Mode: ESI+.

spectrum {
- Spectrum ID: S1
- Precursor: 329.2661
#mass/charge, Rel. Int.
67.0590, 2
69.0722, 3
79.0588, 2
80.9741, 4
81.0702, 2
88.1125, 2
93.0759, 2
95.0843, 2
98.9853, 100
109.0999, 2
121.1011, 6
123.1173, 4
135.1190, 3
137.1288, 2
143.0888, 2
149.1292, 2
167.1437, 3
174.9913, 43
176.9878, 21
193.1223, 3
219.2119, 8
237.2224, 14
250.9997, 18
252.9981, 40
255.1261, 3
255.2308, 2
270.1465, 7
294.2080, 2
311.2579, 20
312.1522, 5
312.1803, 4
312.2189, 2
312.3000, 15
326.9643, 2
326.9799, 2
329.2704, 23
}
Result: Tentative composition C19H37O4+. A better scan would help confirm this. Much of the strong signal is not assigned to this ion. It comes off at 1.9 min.

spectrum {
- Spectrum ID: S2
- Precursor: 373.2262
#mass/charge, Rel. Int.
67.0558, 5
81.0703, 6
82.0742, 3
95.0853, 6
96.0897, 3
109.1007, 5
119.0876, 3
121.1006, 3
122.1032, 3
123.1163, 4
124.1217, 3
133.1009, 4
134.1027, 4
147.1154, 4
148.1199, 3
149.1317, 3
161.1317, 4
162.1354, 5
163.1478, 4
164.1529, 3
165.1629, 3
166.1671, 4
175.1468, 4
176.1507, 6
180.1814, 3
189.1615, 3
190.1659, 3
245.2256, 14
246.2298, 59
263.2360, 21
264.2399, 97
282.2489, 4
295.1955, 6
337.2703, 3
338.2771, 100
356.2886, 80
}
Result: By mass alone: 109.1007 C8H13+, 95.0853 C7H11+, 81.0703 C6H9+. Formula: undetermined. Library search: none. It comes off at 2.2 min.

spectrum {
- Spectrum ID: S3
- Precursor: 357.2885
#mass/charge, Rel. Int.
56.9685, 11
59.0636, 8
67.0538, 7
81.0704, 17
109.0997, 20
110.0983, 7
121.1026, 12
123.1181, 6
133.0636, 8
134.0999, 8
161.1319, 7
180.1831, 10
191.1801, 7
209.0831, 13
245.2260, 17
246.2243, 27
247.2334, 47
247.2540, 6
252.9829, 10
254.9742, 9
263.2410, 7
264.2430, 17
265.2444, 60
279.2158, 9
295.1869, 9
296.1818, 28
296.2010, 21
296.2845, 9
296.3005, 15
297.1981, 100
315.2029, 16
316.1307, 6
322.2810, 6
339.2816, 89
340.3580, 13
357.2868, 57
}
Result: By mass alone: 123.1181 C9H15+, 81.0704 C6H9+, 67.0538 C5H7+. Formula: undetermined. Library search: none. It comes off at 2.1 min.

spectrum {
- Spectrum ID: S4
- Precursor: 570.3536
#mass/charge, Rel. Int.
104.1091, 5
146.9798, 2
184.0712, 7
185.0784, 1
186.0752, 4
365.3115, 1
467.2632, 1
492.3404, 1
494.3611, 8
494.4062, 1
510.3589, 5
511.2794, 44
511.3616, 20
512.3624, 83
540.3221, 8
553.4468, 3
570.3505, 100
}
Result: A weak lead: LPC 20:2, C28H54NO7P, [M+Na]+. Confidence 0.54. It comes off at 2.0 min.
Fragment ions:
494.3611 C25H53NO6P+ (C3HNaO lost)
510.3589 C25H53NO7P+ (C3HNa lost)
511.2794 C25H45NaO7P+ (C3H9N lost)
570.3505 C28H54NNaO7P+ precursor

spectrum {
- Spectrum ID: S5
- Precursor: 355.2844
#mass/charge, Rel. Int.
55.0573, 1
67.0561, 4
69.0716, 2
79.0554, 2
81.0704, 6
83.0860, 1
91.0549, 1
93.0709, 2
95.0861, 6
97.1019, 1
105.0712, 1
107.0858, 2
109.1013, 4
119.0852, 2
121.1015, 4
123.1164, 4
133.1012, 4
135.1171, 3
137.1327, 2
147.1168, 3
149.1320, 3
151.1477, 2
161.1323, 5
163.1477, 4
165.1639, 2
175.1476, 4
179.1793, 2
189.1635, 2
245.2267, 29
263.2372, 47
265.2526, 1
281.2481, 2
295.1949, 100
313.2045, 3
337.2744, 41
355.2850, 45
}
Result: Ion formula C21H39O4+; adduct and structure open. Confidence 1.00. It comes off at 2.2 min.
Fragment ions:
81.0704 C6H9+
95.0861 C7H11+
121.1015 C9H13+
161.1323 C12H17+
175.1476 C13H19+
245.2267 C18H29+
263.2372 C18H31O+ (C3H8O3 lost)
337.2744 C21H37O3+ (H2O lost)
355.2850 C21H39O4+ precursor

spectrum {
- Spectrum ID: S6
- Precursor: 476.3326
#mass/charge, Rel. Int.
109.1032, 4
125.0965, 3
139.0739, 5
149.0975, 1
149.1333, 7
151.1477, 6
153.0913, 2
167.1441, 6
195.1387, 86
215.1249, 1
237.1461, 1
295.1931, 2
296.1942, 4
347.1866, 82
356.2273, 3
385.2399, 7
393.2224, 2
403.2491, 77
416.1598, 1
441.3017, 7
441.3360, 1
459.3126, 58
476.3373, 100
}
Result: C28H46NO5+; most likely C28H42O5 as [M+NH4]+. No structure assigned. Confidence 0.82. It comes off at 2.3 min.
Fragment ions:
149.1333 C11H17+
151.1477 C11H19+
167.1441 C11H19O+
195.1387 C12H19O2+
347.1866 C20H27O5+
403.2491 C24H35O5+ (C4H11N lost)
441.3017 C28H41O4+ (H2O + NH3 lost)
459.3126 C28H43O5+ (NH3 lost)
476.3373 C28H46NO5+ precursor

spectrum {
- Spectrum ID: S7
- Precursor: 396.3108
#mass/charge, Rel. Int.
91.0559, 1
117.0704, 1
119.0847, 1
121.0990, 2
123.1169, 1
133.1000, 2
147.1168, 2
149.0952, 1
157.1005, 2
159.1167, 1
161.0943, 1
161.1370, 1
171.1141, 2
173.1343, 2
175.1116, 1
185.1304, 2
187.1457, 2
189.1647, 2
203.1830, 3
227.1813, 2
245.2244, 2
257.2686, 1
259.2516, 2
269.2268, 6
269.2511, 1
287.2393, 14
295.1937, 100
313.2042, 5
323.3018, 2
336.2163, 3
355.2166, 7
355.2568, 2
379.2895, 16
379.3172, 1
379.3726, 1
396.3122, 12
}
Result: Ion formula C23H42NO4+; adduct and structure open. Much of the strong signal is not assigned to this ion. It comes off at 2.2 min.

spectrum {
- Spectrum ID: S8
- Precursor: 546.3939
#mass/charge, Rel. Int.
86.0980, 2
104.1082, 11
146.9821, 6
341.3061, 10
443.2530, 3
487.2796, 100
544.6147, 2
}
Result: Tentative composition C27H58NNaO6P+. It comes off at 2.5 min.

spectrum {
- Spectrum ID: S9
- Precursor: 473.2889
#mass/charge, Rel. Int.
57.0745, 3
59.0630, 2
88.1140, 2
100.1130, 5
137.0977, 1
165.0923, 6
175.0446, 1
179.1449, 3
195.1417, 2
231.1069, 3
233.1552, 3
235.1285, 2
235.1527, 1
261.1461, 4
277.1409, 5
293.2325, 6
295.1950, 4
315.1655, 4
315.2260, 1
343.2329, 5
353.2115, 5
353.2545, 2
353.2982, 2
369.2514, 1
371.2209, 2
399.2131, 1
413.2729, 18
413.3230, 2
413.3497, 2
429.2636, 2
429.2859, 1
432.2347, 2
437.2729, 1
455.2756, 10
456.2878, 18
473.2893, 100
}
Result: By mass alone: 165.0923 C10H13O2+, 100.1130 C6H14N+. Formula: undetermined. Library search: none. It comes off at 2.6 min.

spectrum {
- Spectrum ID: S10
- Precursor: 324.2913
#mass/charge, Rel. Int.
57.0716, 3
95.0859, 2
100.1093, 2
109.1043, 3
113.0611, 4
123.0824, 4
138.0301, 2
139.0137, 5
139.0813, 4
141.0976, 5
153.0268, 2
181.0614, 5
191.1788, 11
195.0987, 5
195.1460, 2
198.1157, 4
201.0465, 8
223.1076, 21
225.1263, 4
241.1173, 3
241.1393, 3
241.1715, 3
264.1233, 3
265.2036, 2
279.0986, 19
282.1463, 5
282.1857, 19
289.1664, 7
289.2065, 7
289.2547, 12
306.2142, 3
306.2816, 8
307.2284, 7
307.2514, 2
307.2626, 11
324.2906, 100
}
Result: Tentative composition C20H38NO2+. It comes off at 2.1 min.

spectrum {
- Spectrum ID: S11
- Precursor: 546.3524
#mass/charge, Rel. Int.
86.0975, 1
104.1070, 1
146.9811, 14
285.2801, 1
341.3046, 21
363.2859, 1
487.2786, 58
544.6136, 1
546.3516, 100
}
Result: Probably LPC 18:0, C26H54NO7P, as [M+Na]+. Confidence 0.74. It comes off at 2.1 min.
Fragment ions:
146.9811 C2H5NaO4P+
341.3046 C21H41O3+
487.2786 C23H45NaO7P+ (C3H9N lost)
546.3516 C26H54NNaO7P+ precursor

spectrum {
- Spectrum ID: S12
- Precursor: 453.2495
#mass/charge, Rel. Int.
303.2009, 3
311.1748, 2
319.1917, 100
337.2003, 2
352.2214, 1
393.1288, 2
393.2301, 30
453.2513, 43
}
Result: Mass differences fit C2H4O2 to 393.2301. Tentative formulas, best first: C25H33N4O4+, score 0.31. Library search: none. It comes off at 2.1 min.

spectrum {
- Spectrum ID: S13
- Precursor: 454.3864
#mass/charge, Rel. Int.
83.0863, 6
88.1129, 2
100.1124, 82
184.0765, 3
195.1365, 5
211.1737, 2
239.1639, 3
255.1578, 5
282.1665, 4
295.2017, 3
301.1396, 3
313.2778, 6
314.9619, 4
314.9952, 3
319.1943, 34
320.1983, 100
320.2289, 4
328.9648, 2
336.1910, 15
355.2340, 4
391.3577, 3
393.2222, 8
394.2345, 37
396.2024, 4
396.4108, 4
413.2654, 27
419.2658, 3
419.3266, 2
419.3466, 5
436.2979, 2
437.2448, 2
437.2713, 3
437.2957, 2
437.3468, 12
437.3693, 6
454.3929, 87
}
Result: By mass alone: 100.1124 C6H14N+, 83.0863 C6H11+. Formula: undetermined. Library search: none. It comes off at 2.3 min.

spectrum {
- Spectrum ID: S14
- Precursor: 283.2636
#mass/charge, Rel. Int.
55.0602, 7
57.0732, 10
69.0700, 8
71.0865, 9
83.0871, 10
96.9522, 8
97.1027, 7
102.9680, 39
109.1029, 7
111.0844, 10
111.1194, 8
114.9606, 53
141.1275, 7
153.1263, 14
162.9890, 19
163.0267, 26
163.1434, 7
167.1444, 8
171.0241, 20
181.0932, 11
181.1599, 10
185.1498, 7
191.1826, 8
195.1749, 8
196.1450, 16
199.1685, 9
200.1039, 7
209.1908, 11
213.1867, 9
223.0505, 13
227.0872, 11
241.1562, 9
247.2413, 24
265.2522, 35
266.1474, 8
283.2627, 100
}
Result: Tentative composition C18H35O2+. It comes off at 2.5 min.

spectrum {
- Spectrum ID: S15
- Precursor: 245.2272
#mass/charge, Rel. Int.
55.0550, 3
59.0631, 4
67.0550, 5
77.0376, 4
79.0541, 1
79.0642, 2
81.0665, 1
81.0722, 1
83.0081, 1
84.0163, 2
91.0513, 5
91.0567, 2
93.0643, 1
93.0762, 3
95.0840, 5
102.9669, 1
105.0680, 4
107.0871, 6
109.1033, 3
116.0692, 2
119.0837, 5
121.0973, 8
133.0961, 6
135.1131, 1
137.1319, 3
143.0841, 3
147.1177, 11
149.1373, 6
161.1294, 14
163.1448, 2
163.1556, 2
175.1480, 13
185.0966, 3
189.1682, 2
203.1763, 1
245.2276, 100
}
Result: Tentative composition C18H29+. A better scan would help confirm this. It comes off at 2.1 min.

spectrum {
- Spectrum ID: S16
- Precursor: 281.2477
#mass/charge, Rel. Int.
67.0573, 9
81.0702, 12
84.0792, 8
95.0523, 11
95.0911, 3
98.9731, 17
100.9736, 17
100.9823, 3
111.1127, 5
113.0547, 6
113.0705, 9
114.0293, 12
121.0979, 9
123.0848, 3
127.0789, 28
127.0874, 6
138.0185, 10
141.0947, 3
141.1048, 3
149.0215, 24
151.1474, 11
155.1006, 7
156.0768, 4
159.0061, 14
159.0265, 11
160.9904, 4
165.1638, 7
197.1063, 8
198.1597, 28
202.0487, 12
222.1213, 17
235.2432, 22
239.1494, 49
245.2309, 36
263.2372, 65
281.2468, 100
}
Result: Mass differences fit H2O to 263.2372, CH2O2 to 235.2432. By mass alone: 165.1638 C12H21+, 81.0702 C6H9+. Formula: undetermined. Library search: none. It comes off at 2.2 min.

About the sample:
Organism: Mus musculus
Enos background: +/+
Genotype: db/db
Material: plasma
Health: diabetic
Title: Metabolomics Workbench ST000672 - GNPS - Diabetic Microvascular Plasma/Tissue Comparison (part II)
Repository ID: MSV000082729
